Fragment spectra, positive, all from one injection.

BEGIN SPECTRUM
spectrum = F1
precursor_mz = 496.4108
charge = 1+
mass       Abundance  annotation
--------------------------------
95.086     3
109.102    14         C8H13+
119.086    3
136.112    2
137.096    9          C9H13O+
154.123    88         C9H16NO+
172.133    100        C9H18NO2+
197.129    7          C10H17N2O2+
215.139    8          C10H19N2O3+
418.368    4          C27H48NO2+ loss of CH6N2O2
END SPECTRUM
Best ion formula, uncertain: C28H54N3O4+. Estimated probability 0.69. RT = 10.8 min

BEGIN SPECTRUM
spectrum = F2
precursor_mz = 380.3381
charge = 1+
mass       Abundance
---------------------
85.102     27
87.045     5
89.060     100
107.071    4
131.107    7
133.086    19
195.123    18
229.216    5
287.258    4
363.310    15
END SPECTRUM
By mass alone: 133.086 C6H13O3+, 131.107 C7H15O2+, 89.060 C4H9O2+, 85.102 C6H13+. RT = 10.8 min

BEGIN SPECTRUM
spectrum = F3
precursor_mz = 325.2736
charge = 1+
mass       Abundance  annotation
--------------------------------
81.071     42         C6H9+
93.070     29         C7H9+
95.086     55         C7H11+
97.065     18         C6H9O+
107.086    30         C8H11+
109.102    38         C8H13+
121.101    57         C9H13+
135.117    41         C10H15+
289.253    32         C20H33O+ loss of 2 H2O
307.263    100
END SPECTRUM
The ion is C20H37O3+. Estimated probability 1.00. RT = 10.9 min

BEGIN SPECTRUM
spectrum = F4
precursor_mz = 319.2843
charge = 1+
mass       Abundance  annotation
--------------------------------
83.086     8          C6H11+
85.102     100        C6H13+
87.081     13         C5H11O+
89.060     81
103.076    19         C5H11O2+
107.071    4
133.086    14
151.097    17         C6H15O4+
263.165    11
301.216    14
END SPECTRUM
[M+H]+ of C18H38O4; a weak lead is Triethylene Glycol Monododecyl Ether, CCCCCCCCCCCCOCCOCCOCCO or something close to it. Estimated probability 0.55. RT = 10.9 min

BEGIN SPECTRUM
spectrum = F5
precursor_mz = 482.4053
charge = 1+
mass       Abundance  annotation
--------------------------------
85.102     28         C6H13+
89.060     100
107.086    9          C8H11+
133.086    52
133.101    9          C10H13+
149.096    9          C10H13O+
177.113    11
275.201    40
283.175    16         C12H27O7+
465.379    9          C25H53O7+ loss of NH3
END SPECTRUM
C25H56NO7+; most likely C25H52O7 as [M+NH4]+. No structure assigned. Likely class: Organooxygen compounds. This scan alone may not settle the call. Estimated probability 0.83. RT = 10.9 min.
Ranked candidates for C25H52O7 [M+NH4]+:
- CCCCCCCCCCCCCOCCOCCOCCOCCOCCOCCO: 22%
- CCCCCCCCCCCC(C)OCCOCCOCCOCCOCCOCCO (in silico): 5%
- none of these: 73%

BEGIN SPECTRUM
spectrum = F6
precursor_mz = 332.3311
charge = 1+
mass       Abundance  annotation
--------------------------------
91.055     45         C7H7+
240.268    30         C16H34N+ loss of C7H8
332.331    100        precursor
END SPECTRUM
[M]+ of C23H42N: Benzyl-dimethyl-tetradecylammonium, CCCCCCCCCCCCCC[N+](C)(C)Cc1ccccc1, or an isomer much like it. Likely class: Benzene and substituted derivatives. Estimated probability 0.97. RT = 10.9 min.
Ranked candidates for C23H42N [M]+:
- Benzyl-dimethyl-tetradecylammonium, CCCCCCCCCCCCCC[N+](C)(C)Cc1ccccc1: 97%
- none of these: 3%

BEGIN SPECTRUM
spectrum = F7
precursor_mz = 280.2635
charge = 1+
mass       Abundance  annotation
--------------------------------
81.071     94         C6H9+
83.086     39         C6H11+
95.086     100        C7H11+
97.102     34         C7H13+
109.102    71         C8H13+
123.117    33         C9H15+
133.101    34         C10H13+
245.226    76         C18H29+ loss of H2O + NH3
263.237    72         C18H31O+ loss of NH3
280.264    49         precursor
END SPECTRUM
Likely the lipid FA 18:2 amide (C18H33NO, [M+H]+). Estimated probability 0.79. RT = 10.9 min

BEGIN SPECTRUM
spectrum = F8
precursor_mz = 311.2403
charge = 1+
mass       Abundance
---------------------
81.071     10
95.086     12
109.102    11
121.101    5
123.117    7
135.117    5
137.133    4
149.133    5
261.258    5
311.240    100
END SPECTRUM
By mass alone: 149.133 C11H17+, 137.133 C10H17+, 135.117 C10H15+, 123.117 C9H15+, 121.101 C9H13+, 109.102 C8H13+, 95.086 C7H11+, 81.071 C6H9+. Candidate ion formulas, none certain: C19H35OS+ (78% of fragment height). RT = 10.9 min

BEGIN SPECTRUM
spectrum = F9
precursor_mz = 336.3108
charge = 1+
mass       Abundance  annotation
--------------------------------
83.086     9          C6H11+
85.102     90         C6H13+
87.081     16         C5H11O+
89.060     100
103.076    27         C5H11O2+
133.086    28
151.097    57         C6H15O4+
206.097    10
243.232    18         C15H31O2+ loss of C3H11NO2
319.284    13
END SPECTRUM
[M+NH4]+ of C18H38O4; a weak lead is Triethylene Glycol Monododecyl Ether, CCCCCCCCCCCCOCCOCCOCCO or something close to it. Likely class: Organooxygen compounds. Estimated probability 0.68. RT = 10.9 min.
Ranked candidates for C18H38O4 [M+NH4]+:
- Triethylene Glycol Monododecyl Ether, CCCCCCCCCCCCOCCOCCOCCO: 68%
- 2-[2-[2-(10-methylundecoxy)ethoxy]ethoxy]ethanol, CC(C)CCCCCCCCCOCCOCCOCCO: 6%
- 2-[2-[2-(3-methylundecoxy)ethoxy]ethoxy]ethanol, CCCCCCCCC(C)CCOCCOCCOCCO: 5%
- 2-[2-[2-(9-methylundecoxy)ethoxy]ethoxy]ethanol, CCC(C)CCCCCCCCOCCOCCOCCO: 4%
- 2-[2-[2-(5-methylundecoxy)ethoxy]ethoxy]ethanol, CCCCCCC(C)CCCCOCCOCCOCCO: 3%
- none of these: 14%

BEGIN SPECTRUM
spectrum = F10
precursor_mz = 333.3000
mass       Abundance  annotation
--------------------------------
85.102     15         C6H13+
89.060     46
91.055     100        C7H7+
92.058     42
133.086    9
151.097    20         C6H15O4+
240.268    28
241.272    63
END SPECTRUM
C19H41O4+; most likely C19H40O4 as [M+H]+. No structure assigned. Estimated probability 0.76. RT = 10.9 min.
Ranked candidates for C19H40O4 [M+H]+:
- 2-[2-(2-tridecoxyethoxy)ethoxy]ethanol, CCCCCCCCCCCCCOCCOCCOCCO: 46%
- 2-[2-[2-(11-methyldodecoxy)ethoxy]ethoxy]ethanol, CC(C)CCCCCCCCCCOCCOCCOCCO: 3%
- none of these: 51%

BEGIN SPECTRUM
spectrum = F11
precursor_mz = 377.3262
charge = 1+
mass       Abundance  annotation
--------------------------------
83.086     4
85.102     34         C6H13+
89.060     100
95.086     4
103.076    4
107.071    5          C4H11O3+
133.086    43
151.097    7          C6H15O4+
177.113    6
195.123    30         C8H19O5+
END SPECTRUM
[M+H]+ of C21H44O5; a weak lead is 2-[2-[2-(2-tridecoxyethoxy)ethoxy]ethoxy]ethanol, CCCCCCCCCCCCCOCCOCCOCCOCCO or something close to it. Likely class: Organooxygen compounds. Estimated probability 0.62. RT = 10.9 min.
Ranked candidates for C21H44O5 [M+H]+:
- 2-[2-[2-(2-tridecoxyethoxy)ethoxy]ethoxy]ethanol, CCCCCCCCCCCCCOCCOCCOCCOCCO: 62%
- none of these: 38%

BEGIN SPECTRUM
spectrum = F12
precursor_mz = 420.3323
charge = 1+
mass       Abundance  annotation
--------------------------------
94.066     4
95.086     4          C7H11+
103.076    12         C5H11O2+
109.102    10         C8H13+
127.112    4
140.107    5
183.138    15         C11H19O2+
199.133    100        C11H19O3+
259.191    4          C14H27O4+
327.253    12
END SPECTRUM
[M+NH4]+ of C22H42O6; a weak lead is Bis(2-butoxyethyl) decanedioate, CCCCOCCOC(=O)CCCCCCCCC(=O)OCCOCCCC or something close to it. Estimated probability 0.55. RT = 10.9 min

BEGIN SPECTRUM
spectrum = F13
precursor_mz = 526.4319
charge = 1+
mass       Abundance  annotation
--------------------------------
89.060     58
95.050     100        C6H7O+
113.060    69         C6H9O2+
119.086    10         C9H11+
121.101    25         C9H13+
133.086    30
145.101    10         C11H13+
185.133    12         C14H17+
203.143    15         C14H19O+
221.154    38         C14H21O2+
END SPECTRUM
Best ion formula, uncertain: C27H60NO8+. Estimated probability 0.51. RT = 11.0 min

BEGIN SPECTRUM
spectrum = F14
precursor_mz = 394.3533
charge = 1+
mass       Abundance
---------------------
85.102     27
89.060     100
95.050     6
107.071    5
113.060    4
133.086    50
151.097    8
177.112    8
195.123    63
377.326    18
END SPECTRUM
By mass alone: 133.086 C6H13O3+, 95.050 C6H7O+, 89.060 C4H9O2+, 85.102 C6H13+. RT = 11.0 min

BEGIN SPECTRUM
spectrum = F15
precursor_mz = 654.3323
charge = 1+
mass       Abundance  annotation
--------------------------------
83.050     9          C5H7O+
105.070    4          C8H9+
147.117    19         C11H15+
239.047    6          C11H12O4P+
337.024    31         C11H15O8P2+
393.087    11         C15H23O8P2+
469.118    14         C21H27O8P2+
525.180    44         C25H35O8P2+
581.243    100        C29H43O8P2+ loss of C4H11N
637.306    52         C33H51O8P2+ loss of NH3
END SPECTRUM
Tentatively CC(C)(C)c1ccc(OP2(=O)OCC3(CO2)COP(=O)(Oc2ccc(C(C)(C)C)cc2C(C)(C)C)OC3)c(C(C)(C)C)c1 (C33H50O8P2, [M+NH4]+). Likely class: Organic phosphoric acids and derivatives. Estimated probability 0.65. RT = 11.0 min.
Ranked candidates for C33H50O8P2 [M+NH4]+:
- CC(C)(C)c1ccc(OP2(=O)OCC3(CO2)COP(=O)(Oc2ccc(C(C)(C)C)cc2C(C)(C)C)OC3)c(C(C)(C)C)c1: 65%
- none of these: 35%

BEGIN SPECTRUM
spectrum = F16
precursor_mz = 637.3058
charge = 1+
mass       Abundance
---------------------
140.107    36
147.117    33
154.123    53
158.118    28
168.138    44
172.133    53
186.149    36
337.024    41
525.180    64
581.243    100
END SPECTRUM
Best ion formula, uncertain: C33H51O8P2+. This scan alone may not settle the call. RT = 11.0 min

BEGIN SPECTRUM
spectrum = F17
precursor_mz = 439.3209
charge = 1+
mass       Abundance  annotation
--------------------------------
81.071     26         C6H9+
89.060     24
93.070     45         C7H9+
95.086     23         C7H11+
107.086    23         C8H11+
109.102    46         C8H13+
133.101    61         C10H13+
151.112    58         C10H15O+
353.248    100        C24H33O2+ loss of C5H10O
439.323    33         precursor
END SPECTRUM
Best ion formula, uncertain: C29H43O3+. Estimated probability 0.65. RT = 11.1 min

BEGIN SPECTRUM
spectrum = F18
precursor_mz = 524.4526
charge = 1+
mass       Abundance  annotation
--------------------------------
89.060     86
95.086     5          C7H11+
109.102    4
133.086    71
151.097    4          C6H15O4+
177.112    8
182.154    14         C11H20NO+
195.123    5          C8H19O5+
200.165    17         C11H22NO2+
239.149    100        C10H23O6+
END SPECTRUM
C28H62NO7+; most likely C28H58O7 as [M+NH4]+. No structure assigned. Estimated probability 0.75. RT = 11.2 min.
Ranked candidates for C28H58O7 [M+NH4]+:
- CCCCCCCCCCCCCCCCOCCOCCOCCOCCOCCOCCO: 24%
- CCCCCCCCCCCCCCCCC(O)COCCOCCOCCOCCOCCO (in silico): 3%
- none of these: 73%

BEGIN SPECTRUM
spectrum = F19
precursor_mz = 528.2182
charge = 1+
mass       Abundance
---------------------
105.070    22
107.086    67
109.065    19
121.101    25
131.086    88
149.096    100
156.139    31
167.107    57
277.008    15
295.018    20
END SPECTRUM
By mass alone: 156.139 C9H18NO+, 149.096 C10H13O+, 131.086 C10H11+, 121.101 C9H13+, 109.065 C7H9O+, 107.086 C8H11+, 105.070 C8H9+. Candidate ion formulas, none certain: C23H34N3O11+ (95% of fragment height). RT = 11.2 min

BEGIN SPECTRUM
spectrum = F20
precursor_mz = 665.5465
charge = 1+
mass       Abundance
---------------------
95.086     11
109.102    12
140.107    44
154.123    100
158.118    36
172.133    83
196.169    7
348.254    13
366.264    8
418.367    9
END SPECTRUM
Candidate ion formulas, none certain: C39H73N2O6+ (92% of fragment height). If C39H73N2O6+: peaks explained: 348.254 C21H34NO3+, 172.133 C9H18NO2+, 158.118 C8H16NO2+, 154.123 C9H16NO+, 140.107 C8H14NO+, 109.102 C8H13+, 95.086 C7H11+. RT = 11.2 min

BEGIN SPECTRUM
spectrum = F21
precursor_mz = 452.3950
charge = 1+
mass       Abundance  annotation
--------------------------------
83.086     6          C6H11+
85.102     19         C6H13+
89.060     100
93.070     6          C7H9+
97.102     7          C7H13+
107.086    7          C8H11+
133.086    53
177.113    6
239.149    24         C10H23O6+
435.367    9
END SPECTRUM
[M+NH4]+ of C24H50O6; a weak lead is CCCCCCCCCCCCCCOCCOCCOCCOCCOCCO or something close to it. Likely class: Organooxygen compounds. Estimated probability 0.52. RT = 11.2 min.
Ranked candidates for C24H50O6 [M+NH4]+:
- CCCCCCCCCCCCCCOCCOCCOCCOCCOCCO: 52%
- none of these: 48%

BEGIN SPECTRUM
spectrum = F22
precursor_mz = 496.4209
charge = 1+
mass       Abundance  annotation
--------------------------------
81.071     8          C6H9+
85.102     12         C6H13+
89.060     100
95.086     8          C7H11+
107.086    7          C8H11+
133.086    45
172.134    8          C9H18NO2+
172.170    12         C10H22NO+
177.112    10
283.175    11
END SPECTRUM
[M+NH4]+ of C26H54O7; a weak lead is 3,6,9,12,15,18-Hexaoxadotriacontan-1-ol, CCCCCCCCCCCCCCOCCOCCOCCOCCOCCOCCO or something close to it. Likely class: Organooxygen compounds. Estimated probability 0.55. RT = 11.2 min.
Ranked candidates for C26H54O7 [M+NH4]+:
- 3,6,9,12,15,18-Hexaoxadotriacontan-1-ol, CCCCCCCCCCCCCCOCCOCCOCCOCCOCCOCCO: 55%
- none of these: 45%

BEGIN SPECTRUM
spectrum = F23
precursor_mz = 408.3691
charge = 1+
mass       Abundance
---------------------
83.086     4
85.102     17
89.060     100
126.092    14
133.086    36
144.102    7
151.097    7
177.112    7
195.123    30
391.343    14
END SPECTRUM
Losses from the precursor: NH3 to 391.343. By mass alone: 151.097 C6H15O4+, 144.102 C7H14NO2+, 133.086 C6H13O3+, 126.092 C7H12NO+, 89.060 C4H9O2+, 85.102 C6H13+. RT = 11.3 min

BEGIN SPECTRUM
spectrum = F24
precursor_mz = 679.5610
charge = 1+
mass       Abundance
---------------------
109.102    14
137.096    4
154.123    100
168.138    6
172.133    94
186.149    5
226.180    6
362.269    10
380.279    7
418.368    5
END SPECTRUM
By mass alone: 168.138 C10H18NO+, 154.123 C9H16NO+, 109.102 C8H13+. RT = 11.3 min

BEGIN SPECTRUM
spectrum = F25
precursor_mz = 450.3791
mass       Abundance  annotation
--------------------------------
81.070     5          C6H9+
93.070     13         C7H9+
107.086    46         C8H11+
123.117    29         C9H15+
133.101    18         C10H13+
151.112    17         C10H15O+
168.138    12         C10H18NO+
169.122    4          C10H17O2+
186.149    5          C10H20NO2+
283.263    100
END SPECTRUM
C24H52NO6+; most likely C24H48O6 as [M+NH4]+. No structure assigned. Likely class: Fatty Acyls. Estimated probability 0.94. RT = 11.3 min.
Ranked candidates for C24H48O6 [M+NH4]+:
- 2-[2-[2-(2-hydroxyethoxy)ethoxy]ethoxy]ethyl hexadecanoate, CCCCCCCCCCCCCCCC(=O)OCCOCCOCCOCCO: 47%
- none of these: 53%

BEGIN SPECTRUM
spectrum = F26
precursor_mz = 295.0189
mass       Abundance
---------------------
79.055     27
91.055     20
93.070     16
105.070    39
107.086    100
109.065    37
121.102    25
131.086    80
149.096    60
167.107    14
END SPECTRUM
By mass alone: 93.070 C7H9+, 91.055 C7H7+, 79.055 C6H7+. RT = 11.4 min

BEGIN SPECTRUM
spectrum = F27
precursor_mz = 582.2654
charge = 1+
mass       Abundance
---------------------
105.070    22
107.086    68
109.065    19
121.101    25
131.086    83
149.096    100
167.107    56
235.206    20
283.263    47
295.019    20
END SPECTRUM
By mass alone: 149.096 C10H13O+, 131.086 C10H11+, 121.101 C9H13+, 109.065 C7H9O+, 107.086 C8H11+, 105.070 C8H9+. Candidate ion formulas, none certain: C27H40N3O11+ (88% of fragment height). RT = 11.4 min

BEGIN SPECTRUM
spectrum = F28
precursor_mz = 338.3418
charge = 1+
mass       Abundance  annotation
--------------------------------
81.071     91         C6H9+
83.086     91         C6H11+
93.070     46         C7H9+
95.086     85         C7H11+
97.102     100        C7H13+
109.102    67         C8H13+
135.117    59         C10H15+
303.304    53
321.316    55         C22H41O+ loss of NH3
338.342    76         precursor
END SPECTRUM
C22H44NO+; most likely C22H43NO as [M+H]+. No structure assigned. Estimated probability 0.96. RT = 11.4 min

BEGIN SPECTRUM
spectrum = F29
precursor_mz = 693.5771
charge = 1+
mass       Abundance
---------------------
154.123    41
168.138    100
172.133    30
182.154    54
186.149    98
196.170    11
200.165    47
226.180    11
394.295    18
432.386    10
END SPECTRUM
Candidate ion formulas, none certain: C41H77N2O6+ (83% of fragment height). If C41H77N2O6+: assigned ions: 394.295 C23H40NO4+, 200.165 C11H22NO2+, 196.170 C12H22NO+, 186.149 C10H20NO2+, 182.154 C11H20NO+, 172.133 C9H18NO2+, 168.138 C10H18NO+, 154.123 C9H16NO+. RT = 11.5 min

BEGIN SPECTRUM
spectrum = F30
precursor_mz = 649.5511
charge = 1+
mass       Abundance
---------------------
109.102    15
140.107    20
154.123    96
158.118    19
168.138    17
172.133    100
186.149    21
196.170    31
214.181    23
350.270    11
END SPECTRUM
Candidate ion formulas, none certain: C39H73N2O5+ (88% of fragment height). If C39H73N2O5+: fragment formulas: 350.270 C21H36NO3+, 214.181 C12H24NO2+, 196.170 C12H22NO+, 186.149 C10H20NO2+, 172.133 C9H18NO2+, 168.138 C10H18NO+, 158.118 C8H16NO2+, 154.123 C9H16NO+, 140.107 C8H14NO+, 109.102 C8H13+. RT = 11.5 min

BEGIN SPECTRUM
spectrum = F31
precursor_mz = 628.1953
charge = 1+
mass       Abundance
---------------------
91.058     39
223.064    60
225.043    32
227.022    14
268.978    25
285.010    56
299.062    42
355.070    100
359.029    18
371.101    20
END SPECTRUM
No annotation. RT = 11.5 min

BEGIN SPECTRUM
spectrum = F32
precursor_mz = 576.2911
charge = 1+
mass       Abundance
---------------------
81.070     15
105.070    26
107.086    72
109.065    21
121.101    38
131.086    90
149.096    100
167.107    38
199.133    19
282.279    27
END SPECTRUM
By mass alone: 149.096 C10H13O+, 131.086 C10H11+, 121.101 C9H13+, 109.065 C7H9O+, 107.086 C8H11+, 105.070 C8H9+, 81.070 C6H9+. RT = 11.5 min

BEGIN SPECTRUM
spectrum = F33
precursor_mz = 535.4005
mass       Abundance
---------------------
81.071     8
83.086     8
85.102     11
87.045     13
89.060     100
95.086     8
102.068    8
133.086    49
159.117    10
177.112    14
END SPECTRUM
By mass alone: 159.117 C12H15+, 133.086 C6H13O3+, 95.086 C7H11+, 89.060 C4H9O2+, 87.045 C4H7O2+, 85.102 C6H13+, 81.071 C6H9+. RT = 11.5 min

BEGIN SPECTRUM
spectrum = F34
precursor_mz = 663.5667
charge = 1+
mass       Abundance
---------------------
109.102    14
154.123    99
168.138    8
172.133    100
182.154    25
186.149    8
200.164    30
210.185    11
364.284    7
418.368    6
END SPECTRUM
By mass alone: 154.123 C9H16NO+, 109.102 C8H13+. RT = 11.6 min

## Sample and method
Source given for the study: environmental samples
MS platform: Q Exactive
Preparation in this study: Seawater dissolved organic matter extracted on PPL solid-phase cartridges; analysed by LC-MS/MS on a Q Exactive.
This injection: extract: PPL solid phase extraction; material: seawater dissolved organic matter (PPL extract); setting: coastal survey (MBHUI)
Project: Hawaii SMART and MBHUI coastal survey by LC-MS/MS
